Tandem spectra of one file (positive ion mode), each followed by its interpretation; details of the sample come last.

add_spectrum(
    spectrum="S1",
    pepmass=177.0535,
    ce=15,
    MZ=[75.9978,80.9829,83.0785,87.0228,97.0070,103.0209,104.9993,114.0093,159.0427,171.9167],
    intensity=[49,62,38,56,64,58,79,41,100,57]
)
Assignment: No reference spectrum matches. No formula scored well. Losses from the precursor: H2O to 159.0427. Retention 8.1 min.

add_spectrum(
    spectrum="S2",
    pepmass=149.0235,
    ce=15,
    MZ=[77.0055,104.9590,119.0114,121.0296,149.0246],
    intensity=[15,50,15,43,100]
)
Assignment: Best ion formula, uncertain: C8H5O3+. Retention 8.0 min.

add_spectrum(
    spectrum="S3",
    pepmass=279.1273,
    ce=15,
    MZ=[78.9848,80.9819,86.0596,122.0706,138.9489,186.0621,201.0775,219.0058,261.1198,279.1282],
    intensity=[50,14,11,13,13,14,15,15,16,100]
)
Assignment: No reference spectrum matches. No formula scored well. Retention 6.1 min.

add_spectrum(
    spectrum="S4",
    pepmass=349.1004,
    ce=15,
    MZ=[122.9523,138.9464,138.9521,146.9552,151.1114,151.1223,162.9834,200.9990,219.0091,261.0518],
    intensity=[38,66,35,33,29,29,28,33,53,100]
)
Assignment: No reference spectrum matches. No formula scored well. Retention 9.0 min.

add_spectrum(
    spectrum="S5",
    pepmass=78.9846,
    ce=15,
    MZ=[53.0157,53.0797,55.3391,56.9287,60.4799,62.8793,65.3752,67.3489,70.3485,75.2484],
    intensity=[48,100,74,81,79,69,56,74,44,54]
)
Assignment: Best ion formula, uncertain: CH3O2S+. Some main peaks are unassigned, so the spectrum may be mixed. Retention 7.6 min.

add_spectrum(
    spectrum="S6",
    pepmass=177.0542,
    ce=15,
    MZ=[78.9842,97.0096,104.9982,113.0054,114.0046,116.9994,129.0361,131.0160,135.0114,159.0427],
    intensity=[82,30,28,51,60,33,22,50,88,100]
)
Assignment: Best ion formula, uncertain: C10H9O3+. Some main peaks are unassigned, so the spectrum may be mixed. Retention 7.3 min.

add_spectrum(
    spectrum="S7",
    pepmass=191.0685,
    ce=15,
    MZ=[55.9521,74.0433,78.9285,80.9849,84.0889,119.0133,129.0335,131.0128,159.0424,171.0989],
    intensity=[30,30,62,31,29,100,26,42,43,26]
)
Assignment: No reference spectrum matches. No formula scored well. Losses from the precursor: CH4O to 159.0424. Retention 6.8 min.

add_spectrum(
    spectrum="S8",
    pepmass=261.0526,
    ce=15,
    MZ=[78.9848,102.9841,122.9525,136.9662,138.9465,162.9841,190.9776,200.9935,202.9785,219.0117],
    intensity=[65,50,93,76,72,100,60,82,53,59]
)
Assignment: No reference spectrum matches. No formula scored well. Retention 6.3 min.

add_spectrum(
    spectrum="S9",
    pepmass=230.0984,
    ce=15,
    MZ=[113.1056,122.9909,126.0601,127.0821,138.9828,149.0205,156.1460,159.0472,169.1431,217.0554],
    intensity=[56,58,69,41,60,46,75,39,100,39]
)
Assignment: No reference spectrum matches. No formula scored well. Retention 5.9 min.

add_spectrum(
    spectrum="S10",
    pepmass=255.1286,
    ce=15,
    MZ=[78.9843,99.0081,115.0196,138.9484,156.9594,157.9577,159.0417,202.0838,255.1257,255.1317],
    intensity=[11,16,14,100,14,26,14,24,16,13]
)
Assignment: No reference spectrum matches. No formula scored well. Retention 6.1 min.

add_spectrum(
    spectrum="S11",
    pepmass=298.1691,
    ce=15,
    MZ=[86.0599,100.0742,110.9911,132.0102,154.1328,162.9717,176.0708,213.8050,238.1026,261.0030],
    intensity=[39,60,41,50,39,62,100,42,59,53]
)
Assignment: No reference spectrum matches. No formula scored well. Retention 9.6 min.

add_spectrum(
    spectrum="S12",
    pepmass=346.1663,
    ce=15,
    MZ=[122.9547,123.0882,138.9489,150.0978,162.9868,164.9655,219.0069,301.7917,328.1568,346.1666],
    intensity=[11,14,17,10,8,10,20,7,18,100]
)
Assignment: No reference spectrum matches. No formula scored well. Losses from the precursor: H2O to 328.1568. Retention 8.3 min.

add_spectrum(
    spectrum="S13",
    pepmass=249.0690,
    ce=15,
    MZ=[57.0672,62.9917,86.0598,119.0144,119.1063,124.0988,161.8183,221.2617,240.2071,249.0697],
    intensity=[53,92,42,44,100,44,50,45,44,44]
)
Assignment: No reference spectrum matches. No formula scored well. Retention 8.8 min.

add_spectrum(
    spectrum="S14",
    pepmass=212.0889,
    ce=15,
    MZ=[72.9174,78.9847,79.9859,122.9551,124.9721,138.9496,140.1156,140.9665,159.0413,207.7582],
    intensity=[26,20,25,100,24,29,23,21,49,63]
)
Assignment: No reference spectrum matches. No formula scored well. Retention 5.8 min.

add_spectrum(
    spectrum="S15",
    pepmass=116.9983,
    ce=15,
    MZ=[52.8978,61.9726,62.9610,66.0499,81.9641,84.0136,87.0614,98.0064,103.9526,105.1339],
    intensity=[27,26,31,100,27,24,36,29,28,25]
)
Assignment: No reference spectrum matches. No formula scored well. Retention 6.1 min.

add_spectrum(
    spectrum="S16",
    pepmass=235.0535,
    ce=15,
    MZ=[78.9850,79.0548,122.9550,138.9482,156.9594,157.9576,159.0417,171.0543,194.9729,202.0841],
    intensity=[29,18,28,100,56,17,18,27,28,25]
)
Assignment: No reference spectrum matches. No formula scored well. Retention 9.6 min.

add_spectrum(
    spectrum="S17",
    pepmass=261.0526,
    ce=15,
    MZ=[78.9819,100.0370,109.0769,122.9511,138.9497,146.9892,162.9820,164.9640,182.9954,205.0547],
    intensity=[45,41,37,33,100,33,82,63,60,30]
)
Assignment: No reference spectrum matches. No formula scored well. Retention 7.0 min.

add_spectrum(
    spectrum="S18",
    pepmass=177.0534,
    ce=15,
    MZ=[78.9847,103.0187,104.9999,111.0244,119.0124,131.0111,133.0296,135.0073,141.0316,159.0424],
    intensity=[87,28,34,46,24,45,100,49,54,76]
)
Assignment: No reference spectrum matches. No formula scored well. Losses from the precursor: H2O to 159.0424, 2 H2O to 141.0316, C3H6 to 135.0073, C2H6O to 131.0111. Retention 9.1 min.

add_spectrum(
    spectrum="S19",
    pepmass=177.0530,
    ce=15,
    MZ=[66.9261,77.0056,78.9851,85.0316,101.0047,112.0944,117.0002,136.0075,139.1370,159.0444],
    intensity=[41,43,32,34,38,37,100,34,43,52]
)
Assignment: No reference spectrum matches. No formula scored well. Retention 6.7 min.

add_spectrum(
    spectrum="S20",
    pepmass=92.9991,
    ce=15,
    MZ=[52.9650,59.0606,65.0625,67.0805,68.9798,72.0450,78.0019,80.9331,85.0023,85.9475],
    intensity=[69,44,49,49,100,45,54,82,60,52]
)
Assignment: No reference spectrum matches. No formula scored well. Retention 6.6 min.

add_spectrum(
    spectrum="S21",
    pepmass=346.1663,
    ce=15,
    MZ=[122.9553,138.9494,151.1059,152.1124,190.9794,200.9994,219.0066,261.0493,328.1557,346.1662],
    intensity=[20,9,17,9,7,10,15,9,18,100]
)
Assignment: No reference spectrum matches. No formula scored well. Losses from the precursor: H2O to 328.1557. Retention 9.2 min.

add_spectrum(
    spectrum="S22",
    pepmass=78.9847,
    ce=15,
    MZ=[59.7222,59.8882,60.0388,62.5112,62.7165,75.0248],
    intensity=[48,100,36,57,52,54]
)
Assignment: Best ion formula, uncertain: CH3O2S+. Some main peaks are unassigned, so the spectrum may be mixed. Retention 8.4 min.

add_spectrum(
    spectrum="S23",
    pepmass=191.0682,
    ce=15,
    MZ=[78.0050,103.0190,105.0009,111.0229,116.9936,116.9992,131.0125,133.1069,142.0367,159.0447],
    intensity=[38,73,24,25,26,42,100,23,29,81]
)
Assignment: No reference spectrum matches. Ranked ion formulas (unconfirmed): C11H11O3+ (34% of fragment height). Retention 9.4 min.

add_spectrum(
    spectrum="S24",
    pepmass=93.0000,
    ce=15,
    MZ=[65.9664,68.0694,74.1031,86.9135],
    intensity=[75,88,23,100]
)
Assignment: Best ion formula, uncertain: C2H5O2S+. Some main peaks are unassigned, so the spectrum may be mixed. Retention 7.2 min.

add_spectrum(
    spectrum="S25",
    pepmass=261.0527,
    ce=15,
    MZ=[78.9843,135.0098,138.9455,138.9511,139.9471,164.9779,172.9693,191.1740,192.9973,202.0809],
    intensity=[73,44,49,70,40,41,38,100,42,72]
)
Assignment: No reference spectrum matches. No formula scored well. Retention 9.6 min.

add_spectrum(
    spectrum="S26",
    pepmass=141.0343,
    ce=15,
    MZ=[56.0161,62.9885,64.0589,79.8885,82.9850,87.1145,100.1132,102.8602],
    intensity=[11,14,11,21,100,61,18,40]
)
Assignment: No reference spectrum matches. No formula scored well. Losses from the precursor: C6H6 to 62.9885. Retention 9.6 min.

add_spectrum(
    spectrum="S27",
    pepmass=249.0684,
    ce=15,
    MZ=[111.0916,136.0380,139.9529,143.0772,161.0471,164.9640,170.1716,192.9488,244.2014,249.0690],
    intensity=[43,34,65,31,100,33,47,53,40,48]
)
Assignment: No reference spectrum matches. No formula scored well. Retention 7.4 min.

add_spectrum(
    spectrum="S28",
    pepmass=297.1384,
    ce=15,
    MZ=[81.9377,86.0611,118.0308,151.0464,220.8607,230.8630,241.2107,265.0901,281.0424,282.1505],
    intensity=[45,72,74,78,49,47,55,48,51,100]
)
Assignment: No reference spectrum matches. No formula scored well. Retention 9.7 min.

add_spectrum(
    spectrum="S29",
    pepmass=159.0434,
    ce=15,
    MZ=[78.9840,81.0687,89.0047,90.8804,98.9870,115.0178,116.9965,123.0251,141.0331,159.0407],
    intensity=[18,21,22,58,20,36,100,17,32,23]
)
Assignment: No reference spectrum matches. No formula scored well. Losses from the precursor: H2O to 141.0331, C3H6 to 116.9965. Retention 6.5 min.

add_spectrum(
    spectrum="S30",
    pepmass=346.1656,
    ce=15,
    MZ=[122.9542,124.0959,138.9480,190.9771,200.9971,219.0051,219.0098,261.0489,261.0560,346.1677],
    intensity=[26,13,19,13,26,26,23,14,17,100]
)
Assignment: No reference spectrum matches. No formula scored well. Retention 7.7 min.

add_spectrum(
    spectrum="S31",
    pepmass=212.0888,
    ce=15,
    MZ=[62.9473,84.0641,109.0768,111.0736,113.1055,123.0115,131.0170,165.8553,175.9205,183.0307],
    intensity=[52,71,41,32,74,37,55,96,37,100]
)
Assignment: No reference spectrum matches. No formula scored well. Retention 9.1 min.

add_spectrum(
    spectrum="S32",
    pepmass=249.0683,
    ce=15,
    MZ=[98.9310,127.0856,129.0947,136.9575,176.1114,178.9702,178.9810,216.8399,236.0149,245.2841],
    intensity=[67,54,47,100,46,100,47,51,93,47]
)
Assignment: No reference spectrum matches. No formula scored well. Retention 7.8 min.

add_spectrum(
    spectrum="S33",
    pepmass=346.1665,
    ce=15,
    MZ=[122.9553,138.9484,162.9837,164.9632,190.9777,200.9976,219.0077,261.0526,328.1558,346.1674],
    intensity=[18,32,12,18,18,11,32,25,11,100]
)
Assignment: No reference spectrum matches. No formula scored well. Losses from the precursor: H2O to 328.1558. Retention 6.3 min.

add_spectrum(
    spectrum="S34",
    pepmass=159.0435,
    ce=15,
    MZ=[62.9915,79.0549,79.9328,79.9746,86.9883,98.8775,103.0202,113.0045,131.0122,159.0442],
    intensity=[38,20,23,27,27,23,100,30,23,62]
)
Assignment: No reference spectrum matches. No formula scored well. Losses from the precursor: C2H4 to 131.0122. Retention 9.4 min.

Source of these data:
Instrument: Waters SYNAPT G2-S
